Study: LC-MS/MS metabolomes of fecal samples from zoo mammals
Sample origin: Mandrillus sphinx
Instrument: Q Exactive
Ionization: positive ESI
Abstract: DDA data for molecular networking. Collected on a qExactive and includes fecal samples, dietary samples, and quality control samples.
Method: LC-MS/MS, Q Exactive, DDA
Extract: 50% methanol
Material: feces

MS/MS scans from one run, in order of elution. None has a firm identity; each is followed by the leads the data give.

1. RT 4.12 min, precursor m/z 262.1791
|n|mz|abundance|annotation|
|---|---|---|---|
|1|262.1797|70|precursor|
|2|240.0608|20||
|3|239.0684|3||
|4|238.0652|10||
|5|229.0390|4||
|6|220.0547|3||
|7|215.0491|7||
|8|211.0275|5||
|9|200.2003|2||
|10|191.1064|1||
|11|140.1433|100|C9H18N+|
|12|105.0336|1||
|13|98.0964|42|C6H12N+|
|14|91.0540|4|C7H7+|
Best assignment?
Likely formula C16H23NO2 ([M+H]+, ion C16H24NO2+). This scan alone may not settle the call. (p = 0.90).
Candidates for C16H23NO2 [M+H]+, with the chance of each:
(2,2,6,6-tetramethylpiperidin-4-yl) benzoate, CC1(C)CC(OC(=O)c2ccccc2)CC(C)(C)N1 28%
not listed 72%

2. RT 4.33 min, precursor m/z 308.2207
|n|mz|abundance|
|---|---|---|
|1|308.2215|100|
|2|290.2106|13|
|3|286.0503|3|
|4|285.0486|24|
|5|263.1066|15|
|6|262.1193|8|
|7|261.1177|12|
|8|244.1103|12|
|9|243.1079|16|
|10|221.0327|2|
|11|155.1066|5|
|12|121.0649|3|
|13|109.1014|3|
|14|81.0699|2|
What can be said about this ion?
Likely formula C18H29NO3 ([M+H]+, ion C18H30NO3+).

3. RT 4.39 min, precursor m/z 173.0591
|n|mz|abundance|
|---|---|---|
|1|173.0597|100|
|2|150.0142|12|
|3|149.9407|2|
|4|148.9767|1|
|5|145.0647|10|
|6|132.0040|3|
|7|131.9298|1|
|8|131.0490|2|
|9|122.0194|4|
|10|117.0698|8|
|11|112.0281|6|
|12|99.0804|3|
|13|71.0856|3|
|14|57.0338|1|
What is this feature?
Best ion formula, uncertain: C11H9O2+. This spectrum alone may not be enough to confirm it.

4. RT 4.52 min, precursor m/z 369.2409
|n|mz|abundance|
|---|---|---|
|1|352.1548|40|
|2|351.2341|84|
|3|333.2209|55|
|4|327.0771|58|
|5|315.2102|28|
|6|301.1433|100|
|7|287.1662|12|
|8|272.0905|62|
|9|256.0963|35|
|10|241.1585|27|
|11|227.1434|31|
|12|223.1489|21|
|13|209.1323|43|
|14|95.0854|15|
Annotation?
Composition C24H33O3+; not identified further.

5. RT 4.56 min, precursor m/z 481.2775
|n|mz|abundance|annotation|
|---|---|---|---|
|1|427.2472|23|C26H35O5+ (loss of 3 H2O)|
|2|409.2364|30|C26H33O4+ (loss of H8O4)|
|3|403.2451|22||
|4|367.2285|30||
|5|253.1942|19|C19H25+|
|6|182.0809|24||
|7|173.0963|20|C12H13O+|
|8|171.1169|66|C13H15+|
|9|165.0548|51|C9H9O3+|
|10|157.1010|22|C12H13+|
|11|139.0752|42|C8H11O2+|
|12|136.0756|35||
|13|131.0852|26|C10H11+|
|14|99.0440|100|C5H7O2+|
What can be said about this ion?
Likely formula C26H40O8 ([M+H]+, ion C26H41O8+). (p = 0.73)

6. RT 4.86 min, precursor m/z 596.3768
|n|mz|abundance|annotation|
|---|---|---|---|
|1|357.2776|5|C24H37O2+|
|2|204.0865|78|C8H14NO5+|
|3|186.0760|45|C8H12NO4+|
|4|168.0655|53|C8H10NO3+|
|5|147.1169|1||
|6|144.0655|20|C6H10NO3+|
|7|138.0549|100|C7H8NO2+|
|8|135.1168|3||
|9|127.0391|1||
|10|126.0549|73|C6H8NO2+|
|11|98.0600|4||
|12|84.0444|9|C4H6NO+|
Which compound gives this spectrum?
Tentatively CC(=O)NC1C(OC2CC3C4CCC(C(C)CCC(=O)O)C4(C)CCC3C3(C)CCC(O)CC23)OC(CO)C(O)C1O or a related isomer (C32H53NO9, [M+H]+). Class: Steroids and steroid derivatives. (p = 0.52).
Candidates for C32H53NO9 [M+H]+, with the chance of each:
CC(=O)NC1C(OC2CC3C4CCC(C(C)CCC(=O)O)C4(C)CCC3C3(C)CCC(O)CC23)OC(CO)C(O)C1O 6%
CC(=O)NC1C(OC2CCC3(C)C(C2)CC(O)C2C3CCC3(C)C(C(C)CCC(=O)O)CCC23)OC(CO)C(O)C1O 6%
CC(=O)NC1C(OC2CC3CC(O)CCC3(C)C3CCC4(C)C(C(C)CCC(=O)O)CCC4C23)OC(CO)C(O)C1O 5%
CC(=O)NC1C(OC2CCC3(C)C(CCC4C3CC(O)C3(C)C(C(C)CCC(=O)O)CCC43)C2)OC(CO)C(O)C1O 5%
CC(=O)NC1C(OC2CCC3(C)C(C2)C(O)CC2C4CCC(C(C)CCC(=O)O)C4(C)CCC23)OC(CO)C(O)C1O 4%
not listed 74%

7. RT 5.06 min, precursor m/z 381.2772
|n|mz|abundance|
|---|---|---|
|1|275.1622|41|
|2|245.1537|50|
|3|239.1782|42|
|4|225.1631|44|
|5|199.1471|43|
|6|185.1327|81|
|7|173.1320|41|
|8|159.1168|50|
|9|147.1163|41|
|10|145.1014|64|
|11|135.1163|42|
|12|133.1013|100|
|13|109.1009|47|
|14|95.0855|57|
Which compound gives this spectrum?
Small ions: 173.1320 C13H17+, 159.1168 C12H15+, 147.1163 C11H15+, 145.1014 C11H13+, 135.1163 C10H15+, 133.1013 C10H13+, 109.1009 C8H13+, 95.0855 C7H11+.

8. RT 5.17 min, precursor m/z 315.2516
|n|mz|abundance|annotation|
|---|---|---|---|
|1|298.0893|100||
|2|279.2314|39|C18H31O2+ (loss of 2 H2O)|
|3|270.0936|13||
|4|269.1896|23||
|5|251.1796|15||
|6|195.1171|18||
|7|137.1322|16|C10H17+|
|8|123.1167|30|C9H15+|
|9|121.1010|19|C9H13+|
|10|109.1012|25|C8H13+|
|11|95.0855|50|C7H11+|
|12|81.0699|57|C6H9+|
|13|69.0700|13|C5H9+|
|14|67.0544|28|C5H7+|
Which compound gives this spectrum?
Likely formula C18H34O4 ([M+H]+, ion C18H35O4+). Class: Fatty Acyls. (p = 0.89)
